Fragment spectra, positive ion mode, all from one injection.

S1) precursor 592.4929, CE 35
81.070[47] = C6H9+
85.101[46] = C6H13+
87.044[89] = C4H7O2+
89.059[431]
95.085[73] = C7H11+
99.080[53] = C6H11O+
109.101[155] = C8H13+
117.091[43] = C6H13O2+
119.085[47] = C9H11+
133.085[178]
137.096[53] = C9H13O+
139.111[406] = C9H15O+
149.132[43] = C11H17+
151.111[105] = C10H15O+
155.106[280] = C9H15O2+
165.127[181] = C11H17O+
173.117[203] = C9H17O3+
177.112[127]
177.127[49] = C12H17O+
195.137[116] = C12H19O2+
199.125[65]
221.138[86]
275.200[184] = C18H27O2+
293.211[999] = C18H29O3+
311.221[584] = C18H31O4+
574.488[77]
592.497[145] = C36H66NO5+ precursor
Call: Tentative composition C36H66NO5+. This scan alone may not settle the call. The spectrum may be mixed. Retention time: 312 s.

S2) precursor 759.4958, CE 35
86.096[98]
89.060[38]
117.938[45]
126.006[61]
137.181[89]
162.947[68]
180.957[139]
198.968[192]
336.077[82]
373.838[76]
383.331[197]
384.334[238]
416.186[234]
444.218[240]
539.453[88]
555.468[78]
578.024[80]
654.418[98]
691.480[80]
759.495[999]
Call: By mass alone: 89.060 C4H9O2+, 86.096 C5H12N+. Commonly read as 89.060 (polyethylene glycol unit), 86.096 (leucine or isoleucine immonium), though other structures fit. Retention time: 316 s.

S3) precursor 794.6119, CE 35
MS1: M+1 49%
93.070[64] = C7H9+
95.085[74] = C7H11+
95.866[43]
97.101[51] = C7H13+
109.101[253] = C8H13+
134.008[70] = C3H4NO5+
152.905[61]
170.831[80]
277.214[91] = C18H29O2+
293.211[999] = C18H29O3+
348.335[98]
465.358[293] = C28H49O5+
467.373[360] = C28H51O5+
481.348[98]
489.357[93] = C30H49O5+
505.353[105] = C30H49O6+
509.387[90]
521.346[637] = C30H49O7+
587.466[101] = C37H63O5+
605.478[370]
744.996[102]
755.623[88]
776.599[134] = C46H82NO8+ (H2O lost)
794.615[167] = C46H84NO9+ precursor
Call: Tentative composition C46H84NO9+. Another ion of the same compound would help confirm this. Retention time: 317 s.

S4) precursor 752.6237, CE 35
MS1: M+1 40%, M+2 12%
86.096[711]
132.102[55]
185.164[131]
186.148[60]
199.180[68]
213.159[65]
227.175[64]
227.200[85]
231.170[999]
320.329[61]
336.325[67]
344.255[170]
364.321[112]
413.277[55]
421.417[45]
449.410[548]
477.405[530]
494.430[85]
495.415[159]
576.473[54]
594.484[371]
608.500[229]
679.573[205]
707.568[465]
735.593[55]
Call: By mass alone: 132.102 C6H14NO2+, 86.096 C5H12N+. Commonly read as 86.096 (leucine or isoleucine immonium), though other structures fit. Retention time: 309 s.

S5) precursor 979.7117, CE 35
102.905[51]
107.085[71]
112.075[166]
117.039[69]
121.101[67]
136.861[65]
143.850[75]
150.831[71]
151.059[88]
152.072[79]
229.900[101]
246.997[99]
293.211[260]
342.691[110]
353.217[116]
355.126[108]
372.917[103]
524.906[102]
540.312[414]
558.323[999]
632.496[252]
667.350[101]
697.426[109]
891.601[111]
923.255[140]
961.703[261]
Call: By mass alone: 121.101 C9H13+, 112.075 C6H10NO+, 107.085 C8H11+. The spectrum may be mixed. Retention time: 318 s.

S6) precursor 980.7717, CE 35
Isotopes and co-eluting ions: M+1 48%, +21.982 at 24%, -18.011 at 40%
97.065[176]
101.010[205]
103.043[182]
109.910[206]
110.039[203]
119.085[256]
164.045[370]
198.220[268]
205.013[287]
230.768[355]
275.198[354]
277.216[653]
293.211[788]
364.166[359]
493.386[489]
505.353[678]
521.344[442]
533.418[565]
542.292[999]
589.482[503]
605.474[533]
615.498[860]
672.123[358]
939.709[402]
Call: By mass alone: 119.085 C9H11+, 97.065 C6H9O+. Retention time: 306 s.

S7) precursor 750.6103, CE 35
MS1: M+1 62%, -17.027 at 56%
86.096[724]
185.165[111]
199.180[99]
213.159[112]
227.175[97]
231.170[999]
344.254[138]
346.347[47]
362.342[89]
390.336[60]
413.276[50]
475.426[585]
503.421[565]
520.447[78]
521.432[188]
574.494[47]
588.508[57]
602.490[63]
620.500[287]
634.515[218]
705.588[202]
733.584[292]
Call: Precursor loses NH3 to 733.584, CH3NO to 705.588. By mass alone: 86.096 C5H12N+. Commonly read as 86.096 (leucine or isoleucine immonium), though other structures fit. Ranked ion formulas (unconfirmed): C47H80N3O4+ (98% of fragment height). Retention time: 310 s.

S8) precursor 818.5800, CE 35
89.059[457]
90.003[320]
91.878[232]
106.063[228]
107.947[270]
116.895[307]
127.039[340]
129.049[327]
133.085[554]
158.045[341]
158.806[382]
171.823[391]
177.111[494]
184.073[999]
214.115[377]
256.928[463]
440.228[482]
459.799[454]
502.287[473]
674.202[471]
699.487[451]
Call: By mass alone: 133.085 C6H13O3+, 89.059 C4H9O2+. Commonly read as 133.085 (polyethylene glycol unit), 89.059 (polyethylene glycol unit), though other structures fit. The spectrum may be mixed. Retention time: 311 s.

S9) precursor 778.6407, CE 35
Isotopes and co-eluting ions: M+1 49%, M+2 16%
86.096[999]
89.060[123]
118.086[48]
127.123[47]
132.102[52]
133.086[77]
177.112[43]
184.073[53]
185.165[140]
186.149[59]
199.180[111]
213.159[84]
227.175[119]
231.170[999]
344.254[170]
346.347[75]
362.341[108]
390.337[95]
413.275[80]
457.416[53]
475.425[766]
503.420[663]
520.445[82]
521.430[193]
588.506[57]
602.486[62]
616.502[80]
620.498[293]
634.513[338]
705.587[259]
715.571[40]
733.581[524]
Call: Precursor loses C2H7N to 733.581. By mass alone: 133.086 C6H13O3+, 132.102 C6H14NO2+, 89.060 C4H9O2+, 86.096 C5H12N+. Retention time: 309 s.

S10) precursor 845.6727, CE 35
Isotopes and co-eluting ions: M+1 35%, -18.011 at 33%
125.000[51] = C2H6O4P+
184.073[999] = C5H15NO4P+
Call: Tentative composition C47H94N2O8P+. Retention time: 310 s.

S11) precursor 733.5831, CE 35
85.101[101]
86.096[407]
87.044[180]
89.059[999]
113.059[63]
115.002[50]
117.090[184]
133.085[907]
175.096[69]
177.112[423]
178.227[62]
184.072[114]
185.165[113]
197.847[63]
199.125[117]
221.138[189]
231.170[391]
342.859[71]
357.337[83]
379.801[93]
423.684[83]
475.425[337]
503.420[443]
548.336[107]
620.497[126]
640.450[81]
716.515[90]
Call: By mass alone: 133.085 C6H13O3+, 117.090 C6H13O2+, 113.059 C6H9O2+, 89.059 C4H9O2+, 87.044 C4H7O2+, 86.096 C5H12N+, 85.101 C6H13+. Commonly read as 133.085 (polyethylene glycol unit), 89.059 (polyethylene glycol unit), though other structures fit. The spectrum may be mixed. Retention time: 312 s.

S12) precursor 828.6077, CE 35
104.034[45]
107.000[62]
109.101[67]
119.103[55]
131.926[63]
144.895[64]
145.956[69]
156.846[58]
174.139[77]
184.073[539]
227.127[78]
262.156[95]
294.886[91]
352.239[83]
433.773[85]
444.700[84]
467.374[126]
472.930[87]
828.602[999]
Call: By mass alone: 109.101 C8H13+, 104.034 C3H6NO3+. The spectrum may be mixed. Retention time: 315 s.

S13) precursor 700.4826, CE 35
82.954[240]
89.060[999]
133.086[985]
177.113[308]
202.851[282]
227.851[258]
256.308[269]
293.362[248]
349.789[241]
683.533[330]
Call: Tentative composition C34H70NO13+. Retention time: 308 s.

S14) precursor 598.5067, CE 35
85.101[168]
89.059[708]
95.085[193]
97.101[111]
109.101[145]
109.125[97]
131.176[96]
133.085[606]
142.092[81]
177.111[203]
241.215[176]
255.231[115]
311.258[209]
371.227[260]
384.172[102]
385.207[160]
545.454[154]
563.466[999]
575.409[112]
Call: By mass alone: 133.085 C6H13O3+, 109.101 C8H13+, 97.101 C7H13+, 95.085 C7H11+, 89.059 C4H9O2+, 85.101 C6H13+. Commonly read as 133.085 (polyethylene glycol unit), 89.059 (polyethylene glycol unit), though other structures fit. The spectrum may be mixed. Retention time: 313 s.

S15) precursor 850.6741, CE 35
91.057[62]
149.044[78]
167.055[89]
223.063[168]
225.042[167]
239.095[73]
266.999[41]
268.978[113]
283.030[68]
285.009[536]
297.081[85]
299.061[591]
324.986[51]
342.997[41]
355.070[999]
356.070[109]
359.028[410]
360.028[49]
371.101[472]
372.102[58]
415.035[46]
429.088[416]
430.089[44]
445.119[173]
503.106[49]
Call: Likely siloxane background ion. The spectrum may be mixed. Retention time: 315 s.

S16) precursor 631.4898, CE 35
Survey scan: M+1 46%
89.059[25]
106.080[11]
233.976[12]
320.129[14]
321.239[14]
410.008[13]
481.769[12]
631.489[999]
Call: The ion is C37H68NaO6+. This scan alone may not settle the call. Retention time: 318 s.

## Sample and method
MS platform: Obitrap ID-X Tribrid
Sample: run type: pooled QC; method: reversed-phase C18, positive ESI, lipidomics; material: Bone
Dataset: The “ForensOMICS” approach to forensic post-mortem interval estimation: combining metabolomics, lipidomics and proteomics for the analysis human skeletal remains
